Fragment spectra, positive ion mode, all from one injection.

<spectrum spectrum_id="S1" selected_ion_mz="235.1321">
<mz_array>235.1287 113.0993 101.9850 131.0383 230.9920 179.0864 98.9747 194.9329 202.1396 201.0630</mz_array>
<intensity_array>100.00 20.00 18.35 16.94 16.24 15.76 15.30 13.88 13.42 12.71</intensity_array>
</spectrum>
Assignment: Tentative composition C12H20NaO3+. Another ion of the same compound would help confirm this. Much of the strong signal is not assigned to this ion. Elutes at 319 s.

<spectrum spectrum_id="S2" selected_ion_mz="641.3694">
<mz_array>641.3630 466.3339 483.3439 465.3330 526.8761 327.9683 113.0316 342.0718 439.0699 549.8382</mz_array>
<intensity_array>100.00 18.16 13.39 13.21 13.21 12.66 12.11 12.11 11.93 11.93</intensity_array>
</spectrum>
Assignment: Tentative composition C35H54NaO9+. The call may need more than this one scan. Elutes at 496 s.

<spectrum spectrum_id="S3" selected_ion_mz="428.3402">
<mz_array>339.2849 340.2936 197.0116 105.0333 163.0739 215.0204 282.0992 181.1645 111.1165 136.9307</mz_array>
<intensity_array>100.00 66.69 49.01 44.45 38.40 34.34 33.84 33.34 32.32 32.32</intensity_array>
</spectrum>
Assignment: Small ions: 111.1165 C8H15+. Elutes at 573 s.

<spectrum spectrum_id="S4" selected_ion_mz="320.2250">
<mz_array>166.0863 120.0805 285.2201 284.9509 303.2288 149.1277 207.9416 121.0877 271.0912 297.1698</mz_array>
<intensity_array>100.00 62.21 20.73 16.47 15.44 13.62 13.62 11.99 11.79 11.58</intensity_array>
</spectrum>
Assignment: Tentatively Phe-C10:0, CCCCCCCCCC(=O)NC(Cc1ccccc1)C(=O)O or a related isomer (C19H29NO3, [M+H]+). Class: Carboxylic acids and derivatives. Confidence 0.58. Elutes at 537 s.
Peak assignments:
  120.0805 C8H10N+
  166.0863 C9H12NO2+
Possible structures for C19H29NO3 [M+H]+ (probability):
  Phe-C10:0, CCCCCCCCCC(=O)NC(Cc1ccccc1)C(=O)O, p=0.21
  not listed, p=0.79

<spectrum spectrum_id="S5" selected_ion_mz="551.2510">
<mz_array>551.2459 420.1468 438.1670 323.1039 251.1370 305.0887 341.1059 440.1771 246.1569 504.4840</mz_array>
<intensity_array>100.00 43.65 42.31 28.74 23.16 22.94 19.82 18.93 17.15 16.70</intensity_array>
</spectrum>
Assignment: No confident match or formula. Elutes at 341 s.

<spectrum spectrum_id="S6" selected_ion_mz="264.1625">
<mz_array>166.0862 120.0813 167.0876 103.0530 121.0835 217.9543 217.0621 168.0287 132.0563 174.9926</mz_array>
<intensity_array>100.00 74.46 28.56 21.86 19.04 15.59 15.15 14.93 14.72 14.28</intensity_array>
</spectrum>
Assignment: Tentatively Phe-C6:0, CCCCCC(=O)NC(Cc1ccccc1)C(=O)O or a related isomer (C15H21NO3, [M+H]+). Class: Carboxylic acids and derivatives. Confidence 0.65. Elutes at 384 s.
Peak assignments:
  103.0530 C8H7+
  120.0813 C8H10N+
  166.0862 C9H12NO2+ (loss of C6H10O)
Possible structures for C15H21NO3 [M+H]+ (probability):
  Phe-C6:0, CCCCCC(=O)NC(Cc1ccccc1)C(=O)O, p=0.31
  2-(4-methylpentanoylamino)-3-phenylpropanoic acid, CC(C)CCC(=O)NC(Cc1ccccc1)C(=O)O, p=0.16
  not listed, p=0.53

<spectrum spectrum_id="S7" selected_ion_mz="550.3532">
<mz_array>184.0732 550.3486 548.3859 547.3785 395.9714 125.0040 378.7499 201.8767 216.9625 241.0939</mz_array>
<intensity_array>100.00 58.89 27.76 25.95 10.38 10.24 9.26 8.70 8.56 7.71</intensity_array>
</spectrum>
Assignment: Tentative composition C27H53NO8P+. Class: Glycerophospholipids. Confidence 0.83. Elutes at 587 s.

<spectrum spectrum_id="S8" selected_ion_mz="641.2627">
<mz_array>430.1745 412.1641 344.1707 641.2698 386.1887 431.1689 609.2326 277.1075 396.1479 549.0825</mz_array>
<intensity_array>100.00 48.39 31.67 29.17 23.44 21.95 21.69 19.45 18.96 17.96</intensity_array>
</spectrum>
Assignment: Precursor loses CH4O to 609.2326. Tentative formulas, best first: C35H37N4O8+ 0.09. Elutes at 527 s.

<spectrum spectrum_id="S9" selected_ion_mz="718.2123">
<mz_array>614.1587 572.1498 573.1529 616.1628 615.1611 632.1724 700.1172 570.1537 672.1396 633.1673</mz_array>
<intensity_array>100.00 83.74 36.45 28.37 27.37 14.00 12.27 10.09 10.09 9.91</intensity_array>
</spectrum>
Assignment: Precursor loses C6H10O4 to 572.1498. Tentative formulas, best first: C37H36NO14+ 0.08. Elutes at 463 s.

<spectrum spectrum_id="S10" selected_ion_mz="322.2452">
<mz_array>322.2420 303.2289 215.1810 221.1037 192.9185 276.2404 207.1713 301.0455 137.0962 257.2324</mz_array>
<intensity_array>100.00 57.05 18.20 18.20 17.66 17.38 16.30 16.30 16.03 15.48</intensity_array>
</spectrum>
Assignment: Precursor loses CH2O2 to 276.2404. Elutes at 590 s.

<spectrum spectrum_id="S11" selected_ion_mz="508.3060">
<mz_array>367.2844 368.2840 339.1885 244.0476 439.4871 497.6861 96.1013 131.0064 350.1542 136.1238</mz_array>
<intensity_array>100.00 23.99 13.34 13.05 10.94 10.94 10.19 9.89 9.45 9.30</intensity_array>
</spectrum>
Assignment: Tentative composition C24H47NO8P+. Class: Glycerophospholipids. Confidence 0.78. Elutes at 583 s.
Peak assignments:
  367.2844 C22H39O4+

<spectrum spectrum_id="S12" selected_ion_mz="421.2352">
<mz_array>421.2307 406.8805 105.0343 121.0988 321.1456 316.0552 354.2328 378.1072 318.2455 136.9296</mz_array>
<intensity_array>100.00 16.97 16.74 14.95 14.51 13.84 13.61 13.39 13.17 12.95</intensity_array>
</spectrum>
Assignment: Tentative composition C18H39NaO7P+. This scan alone may not settle the call. Much of the strong signal is not assigned to this ion. Elutes at 575 s.

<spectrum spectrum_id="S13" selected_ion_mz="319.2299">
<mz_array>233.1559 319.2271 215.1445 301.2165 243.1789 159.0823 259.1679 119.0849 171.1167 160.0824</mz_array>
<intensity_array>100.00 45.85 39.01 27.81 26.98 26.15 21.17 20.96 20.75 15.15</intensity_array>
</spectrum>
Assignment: Tentative composition C20H31O3+. Elutes at 486 s.

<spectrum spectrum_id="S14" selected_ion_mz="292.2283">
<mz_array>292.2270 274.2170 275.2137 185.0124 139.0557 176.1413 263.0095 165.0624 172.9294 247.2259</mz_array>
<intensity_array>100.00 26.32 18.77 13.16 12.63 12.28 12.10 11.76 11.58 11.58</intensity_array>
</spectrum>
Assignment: Ion formula C18H30NO2+; adduct and structure open. Elutes at 326 s.

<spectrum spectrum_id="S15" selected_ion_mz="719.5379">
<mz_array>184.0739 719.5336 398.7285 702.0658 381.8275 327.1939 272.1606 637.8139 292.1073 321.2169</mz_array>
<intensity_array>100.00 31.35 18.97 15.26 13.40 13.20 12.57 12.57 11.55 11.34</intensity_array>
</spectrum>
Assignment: A weak lead: PC 30:2, C38H72NO8P, [M+NH4]+. Confidence 0.58. Elutes at 626 s.
Peak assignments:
  272.1606 C10H27NO5P+
  292.1073 C15H19NO3P+
  719.5336 precursor

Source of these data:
Source given for the study: mixed oral bacterial isolates
Acquired on: maXis
Run details: material: biofilm extract
Dataset: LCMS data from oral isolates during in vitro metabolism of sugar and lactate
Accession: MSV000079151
